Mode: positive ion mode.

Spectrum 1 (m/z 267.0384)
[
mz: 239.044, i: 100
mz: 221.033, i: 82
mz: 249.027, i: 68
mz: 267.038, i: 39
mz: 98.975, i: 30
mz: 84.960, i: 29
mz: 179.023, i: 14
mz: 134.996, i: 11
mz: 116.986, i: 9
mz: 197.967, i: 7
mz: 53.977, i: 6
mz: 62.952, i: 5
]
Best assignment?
Likely calcium adduct ion: CaC7H15O8+. Observed at 17 s.

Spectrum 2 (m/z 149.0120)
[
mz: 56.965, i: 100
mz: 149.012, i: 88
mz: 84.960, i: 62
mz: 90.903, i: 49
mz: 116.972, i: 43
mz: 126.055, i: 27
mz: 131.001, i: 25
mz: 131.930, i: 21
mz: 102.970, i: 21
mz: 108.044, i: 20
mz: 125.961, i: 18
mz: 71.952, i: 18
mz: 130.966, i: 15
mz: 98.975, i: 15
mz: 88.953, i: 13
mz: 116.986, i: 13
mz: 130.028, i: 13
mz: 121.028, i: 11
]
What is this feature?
Likely inorganic or metal-containing ion. Observed at 17 s.

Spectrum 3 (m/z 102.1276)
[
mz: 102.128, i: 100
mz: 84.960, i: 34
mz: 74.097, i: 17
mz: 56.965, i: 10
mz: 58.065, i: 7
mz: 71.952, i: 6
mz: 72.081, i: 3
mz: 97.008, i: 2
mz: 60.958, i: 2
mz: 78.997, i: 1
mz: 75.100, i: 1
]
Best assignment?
Composition C6H16N+; not identified further. Observed at 18 s.

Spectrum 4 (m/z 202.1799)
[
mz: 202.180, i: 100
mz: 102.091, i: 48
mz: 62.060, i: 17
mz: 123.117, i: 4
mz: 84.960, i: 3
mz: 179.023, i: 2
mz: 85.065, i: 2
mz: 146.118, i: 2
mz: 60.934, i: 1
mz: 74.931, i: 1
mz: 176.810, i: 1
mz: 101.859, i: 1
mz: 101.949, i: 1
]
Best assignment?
Likely 4-Hydroxy-1-(2-hydroxyethyl)-2,2,6,6-tetramethylpiperidine, CC1(C)CC(O)CC(C)(C)N1CCO (C11H23NO2, [M+H]+). Likely class: Piperidines. Observed at 18 s.
Possible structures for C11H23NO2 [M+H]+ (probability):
- 4-Hydroxy-1-(2-hydroxyethyl)-2,2,6,6-tetramethylpiperidine, CC1(C)CC(O)CC(C)(C)N1CCO, p=0.78
- 1-(2-hydroxyethyl)-2,2,5,6-tetramethylpiperidin-4-ol, CC1C(O)CC(C)(C)N(CCO)C1C, p=0.04
- 1-(2-hydroxyethyl)-2,2,5,5-tetramethylpiperidin-4-ol, CC1(C)CN(CCO)C(C)(C)CC1O, p=0.04
- other, p=0.14
Peak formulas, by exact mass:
- m/z 62.060 C2H8NO+
- m/z 102.091 C5H12NO+
- m/z 123.117 C9H15+ loss of C2H9NO2
- m/z 202.180 precursor

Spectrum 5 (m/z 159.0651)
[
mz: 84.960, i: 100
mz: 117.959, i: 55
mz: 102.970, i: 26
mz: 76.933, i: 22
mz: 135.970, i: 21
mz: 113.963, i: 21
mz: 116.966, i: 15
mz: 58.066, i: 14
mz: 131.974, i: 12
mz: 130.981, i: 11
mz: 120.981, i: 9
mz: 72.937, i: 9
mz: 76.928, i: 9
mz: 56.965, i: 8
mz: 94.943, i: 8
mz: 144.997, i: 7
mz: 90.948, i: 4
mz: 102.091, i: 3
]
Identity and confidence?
Likely inorganic or metal-containing ion. A better scan would help confirm this. Observed at 18 s.

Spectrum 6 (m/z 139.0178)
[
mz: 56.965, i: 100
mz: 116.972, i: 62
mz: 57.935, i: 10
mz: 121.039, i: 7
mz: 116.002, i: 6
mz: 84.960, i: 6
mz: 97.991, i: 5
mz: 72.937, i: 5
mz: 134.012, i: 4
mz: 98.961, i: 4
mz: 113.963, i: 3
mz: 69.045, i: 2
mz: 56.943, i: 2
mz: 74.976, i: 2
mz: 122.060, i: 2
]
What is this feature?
Likely inorganic or metal-containing ion. Observed at 19 s.

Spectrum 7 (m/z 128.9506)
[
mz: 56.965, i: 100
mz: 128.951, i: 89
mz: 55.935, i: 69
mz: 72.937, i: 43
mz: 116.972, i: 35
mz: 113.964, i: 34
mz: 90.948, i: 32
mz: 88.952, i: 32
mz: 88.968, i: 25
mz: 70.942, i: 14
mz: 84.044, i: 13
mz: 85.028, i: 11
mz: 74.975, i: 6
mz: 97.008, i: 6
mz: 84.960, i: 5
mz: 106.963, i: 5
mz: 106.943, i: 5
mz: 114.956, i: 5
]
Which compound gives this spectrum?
Likely inorganic or metal-containing ion. Observed at 19 s.

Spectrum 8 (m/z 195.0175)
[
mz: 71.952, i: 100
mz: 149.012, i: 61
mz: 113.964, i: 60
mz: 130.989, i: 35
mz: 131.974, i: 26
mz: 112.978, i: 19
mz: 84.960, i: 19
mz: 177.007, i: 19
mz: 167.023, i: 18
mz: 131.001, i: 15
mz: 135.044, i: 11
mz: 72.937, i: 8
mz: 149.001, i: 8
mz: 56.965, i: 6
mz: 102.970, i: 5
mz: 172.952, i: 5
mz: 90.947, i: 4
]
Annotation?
Likely metal adduct ion. Observed at 19 s.

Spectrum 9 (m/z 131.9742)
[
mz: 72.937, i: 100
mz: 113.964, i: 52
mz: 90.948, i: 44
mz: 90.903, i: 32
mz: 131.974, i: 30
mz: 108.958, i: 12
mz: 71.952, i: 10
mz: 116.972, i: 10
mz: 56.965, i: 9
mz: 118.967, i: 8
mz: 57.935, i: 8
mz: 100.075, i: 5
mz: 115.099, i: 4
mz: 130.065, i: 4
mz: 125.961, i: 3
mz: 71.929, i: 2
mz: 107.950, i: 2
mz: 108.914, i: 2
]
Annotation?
Likely inorganic or metal-containing ion. Observed at 19 s.

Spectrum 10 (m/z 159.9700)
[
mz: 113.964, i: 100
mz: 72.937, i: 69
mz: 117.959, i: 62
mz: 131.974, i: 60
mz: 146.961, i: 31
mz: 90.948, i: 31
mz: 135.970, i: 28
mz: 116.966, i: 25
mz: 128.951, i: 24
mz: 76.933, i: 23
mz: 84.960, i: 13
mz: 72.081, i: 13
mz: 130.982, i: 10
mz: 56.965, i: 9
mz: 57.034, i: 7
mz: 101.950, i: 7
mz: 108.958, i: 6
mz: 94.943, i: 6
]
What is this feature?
Likely inorganic or metal-containing ion. Observed at 20 s.

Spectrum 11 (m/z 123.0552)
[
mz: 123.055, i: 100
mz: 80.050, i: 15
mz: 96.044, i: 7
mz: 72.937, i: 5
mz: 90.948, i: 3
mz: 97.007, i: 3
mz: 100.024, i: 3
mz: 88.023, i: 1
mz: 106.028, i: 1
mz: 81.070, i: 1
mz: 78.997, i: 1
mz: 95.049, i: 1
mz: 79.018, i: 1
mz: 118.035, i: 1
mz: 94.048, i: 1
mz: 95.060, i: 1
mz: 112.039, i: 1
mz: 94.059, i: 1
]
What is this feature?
Likely Nicotinamide, NC(=O)c1cccnc1 (C6H6N2O, [M+H]+). Likely class: Pyridines and derivatives. Observed at 20 s.
Possible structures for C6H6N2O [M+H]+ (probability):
- Nicotinamide, NC(=O)c1cccnc1, p=0.85
- Isonicotinamide, NC(=O)c1ccncc1, p=0.05
- other, p=0.10
Peak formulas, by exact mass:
- m/z 79.018 C5H3O+ loss of CH4N2
- m/z 80.050 C5H6N+ loss of HNCO
- m/z 95.060 C5H7N2+ loss of CO
- m/z 96.044 C5H6NO+ loss of HCN
- m/z 106.028 C6H4NO+ loss of NH3
- m/z 123.055 precursor

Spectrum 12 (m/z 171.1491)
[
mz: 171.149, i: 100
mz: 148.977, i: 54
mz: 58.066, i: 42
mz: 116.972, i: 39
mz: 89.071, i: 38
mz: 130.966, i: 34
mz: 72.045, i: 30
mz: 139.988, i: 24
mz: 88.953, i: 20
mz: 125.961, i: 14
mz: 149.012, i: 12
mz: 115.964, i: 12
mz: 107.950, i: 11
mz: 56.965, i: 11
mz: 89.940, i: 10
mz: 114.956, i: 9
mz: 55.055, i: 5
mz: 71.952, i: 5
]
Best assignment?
C9H19N2O+; most likely C9H18N2O as [M+H]+. No structure assigned. Much of the strong signal is not assigned to this ion. Observed at 21 s.

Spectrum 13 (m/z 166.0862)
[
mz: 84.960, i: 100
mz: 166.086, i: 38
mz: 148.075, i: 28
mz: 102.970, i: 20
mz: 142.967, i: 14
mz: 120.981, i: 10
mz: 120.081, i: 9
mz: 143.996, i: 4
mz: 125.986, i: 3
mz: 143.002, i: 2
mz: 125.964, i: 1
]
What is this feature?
Composition C9H12NO2+; not identified further. Much of the strong signal is not assigned to this ion. Observed at 21 s.

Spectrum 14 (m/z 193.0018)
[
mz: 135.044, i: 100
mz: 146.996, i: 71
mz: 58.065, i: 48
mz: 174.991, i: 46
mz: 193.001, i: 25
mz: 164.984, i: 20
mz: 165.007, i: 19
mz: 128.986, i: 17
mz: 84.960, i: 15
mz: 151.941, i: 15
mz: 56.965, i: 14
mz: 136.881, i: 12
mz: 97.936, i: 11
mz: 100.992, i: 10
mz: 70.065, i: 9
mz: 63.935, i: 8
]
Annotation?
Losses from the precursor: H2O to 174.991, CO to 165.007, CH2O2 to 146.996, CH2O2 + H2O to 128.986. No confident formula. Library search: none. Observed at 21 s.

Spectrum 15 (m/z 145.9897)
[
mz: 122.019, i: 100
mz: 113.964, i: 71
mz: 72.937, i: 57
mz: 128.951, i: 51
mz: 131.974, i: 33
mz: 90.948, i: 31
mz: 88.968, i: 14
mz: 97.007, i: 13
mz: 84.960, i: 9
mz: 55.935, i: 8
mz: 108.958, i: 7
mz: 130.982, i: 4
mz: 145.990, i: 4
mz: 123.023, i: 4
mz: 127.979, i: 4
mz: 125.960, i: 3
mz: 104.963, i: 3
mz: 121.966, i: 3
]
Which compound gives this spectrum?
Likely inorganic or metal-containing ion. Observed at 21 s.

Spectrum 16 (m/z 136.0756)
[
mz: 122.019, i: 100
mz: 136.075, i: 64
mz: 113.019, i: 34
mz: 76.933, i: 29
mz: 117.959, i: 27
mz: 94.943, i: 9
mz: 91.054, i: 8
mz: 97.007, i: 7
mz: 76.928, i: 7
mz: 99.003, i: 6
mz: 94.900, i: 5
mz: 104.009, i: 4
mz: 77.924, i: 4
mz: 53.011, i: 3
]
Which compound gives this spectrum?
Composition C8H10NO+; not identified further. A better scan would help confirm this. Observed at 21 s.

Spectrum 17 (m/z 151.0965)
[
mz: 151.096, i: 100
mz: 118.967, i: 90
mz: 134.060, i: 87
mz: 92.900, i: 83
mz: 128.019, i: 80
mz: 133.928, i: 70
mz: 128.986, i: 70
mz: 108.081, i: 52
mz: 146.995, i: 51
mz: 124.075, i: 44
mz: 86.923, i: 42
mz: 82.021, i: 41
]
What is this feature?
Ion formula probably C6H15O4+. Observed at 23 s.

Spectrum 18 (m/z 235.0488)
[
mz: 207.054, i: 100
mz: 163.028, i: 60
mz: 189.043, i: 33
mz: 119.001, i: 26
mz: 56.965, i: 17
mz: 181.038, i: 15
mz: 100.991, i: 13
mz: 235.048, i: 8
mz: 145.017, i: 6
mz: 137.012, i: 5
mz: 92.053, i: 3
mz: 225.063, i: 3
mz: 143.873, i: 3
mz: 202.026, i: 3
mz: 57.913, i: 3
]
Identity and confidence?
Likely metal adduct ion. Observed at 23 s.

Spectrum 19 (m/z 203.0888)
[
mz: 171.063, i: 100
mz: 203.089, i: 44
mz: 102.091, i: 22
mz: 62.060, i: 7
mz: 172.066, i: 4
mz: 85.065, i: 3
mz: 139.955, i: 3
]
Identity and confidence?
Ion formula probably C7H16NaO5+. Observed at 26 s.
Peak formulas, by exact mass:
- m/z 171.063 C6H12NaO4+ loss of CH4O
- m/z 203.089 precursor

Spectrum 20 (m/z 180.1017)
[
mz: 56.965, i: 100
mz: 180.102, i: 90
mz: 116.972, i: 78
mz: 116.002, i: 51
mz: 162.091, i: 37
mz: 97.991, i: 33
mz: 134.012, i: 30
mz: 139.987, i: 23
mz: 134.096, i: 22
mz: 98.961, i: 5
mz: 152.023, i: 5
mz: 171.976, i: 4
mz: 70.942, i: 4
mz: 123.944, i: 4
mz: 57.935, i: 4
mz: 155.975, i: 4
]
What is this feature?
Composition C10H14NO2+; not identified further. Much of the strong signal is not assigned to this ion. Observed at 26 s.

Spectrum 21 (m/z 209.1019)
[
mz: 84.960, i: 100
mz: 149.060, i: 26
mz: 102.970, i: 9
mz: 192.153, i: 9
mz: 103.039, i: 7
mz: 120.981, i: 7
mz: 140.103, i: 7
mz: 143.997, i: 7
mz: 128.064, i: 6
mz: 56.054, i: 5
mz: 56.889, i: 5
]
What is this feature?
Ion formula probably C8H17O6+. This ion alone may not settle the call. Much of the strong signal is not assigned to this ion. Observed at 32 s.

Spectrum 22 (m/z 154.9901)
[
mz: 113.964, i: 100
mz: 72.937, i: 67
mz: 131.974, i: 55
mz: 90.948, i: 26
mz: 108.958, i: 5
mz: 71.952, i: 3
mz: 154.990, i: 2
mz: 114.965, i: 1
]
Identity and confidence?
Likely inorganic or metal-containing ion. Observed at 34 s.

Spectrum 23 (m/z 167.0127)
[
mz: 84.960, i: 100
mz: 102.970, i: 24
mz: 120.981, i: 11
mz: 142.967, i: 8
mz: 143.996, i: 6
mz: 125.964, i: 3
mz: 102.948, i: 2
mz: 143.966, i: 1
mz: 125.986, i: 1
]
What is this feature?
Likely inorganic or metal-containing ion. Observed at 34 s.

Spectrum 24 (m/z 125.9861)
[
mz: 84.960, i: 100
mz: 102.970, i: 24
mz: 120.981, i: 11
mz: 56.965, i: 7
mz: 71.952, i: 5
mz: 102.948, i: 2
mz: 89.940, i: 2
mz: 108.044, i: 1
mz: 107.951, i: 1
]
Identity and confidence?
Likely calcium adduct ion: CaC3H4NO2+. Observed at 37 s.

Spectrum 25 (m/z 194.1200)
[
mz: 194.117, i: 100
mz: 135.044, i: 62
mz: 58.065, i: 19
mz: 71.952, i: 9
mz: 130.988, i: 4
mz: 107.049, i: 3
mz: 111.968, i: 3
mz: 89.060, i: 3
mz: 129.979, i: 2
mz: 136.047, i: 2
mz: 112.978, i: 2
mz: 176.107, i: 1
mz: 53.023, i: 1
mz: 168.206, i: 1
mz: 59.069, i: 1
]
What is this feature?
C11H16NO2+; most likely C11H15NO2 as [M+H]+. No structure assigned. Observed at 38 s.
Possible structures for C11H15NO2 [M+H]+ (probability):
- Butyl 4-aminobenzoate, CCCCOC(=O)c1ccc(N)cc1, p=0.17
- pentyl pyridine-4-carboxylate, CCCCCOC(=O)c1ccncc1, p=0.04
- other, p=0.79
Peak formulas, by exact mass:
- m/z 58.065 C3H8N+
- m/z 107.049 C7H7O+ loss of C4H9NO
- m/z 135.044 C8H7O2+ loss of C3H9N
- m/z 194.117 precursor

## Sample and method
Acquired on: Q Exactive
Run details: run type: blank; method: C18 positive mode Q Exactive
Study: ONR Primary - Human-Plasma
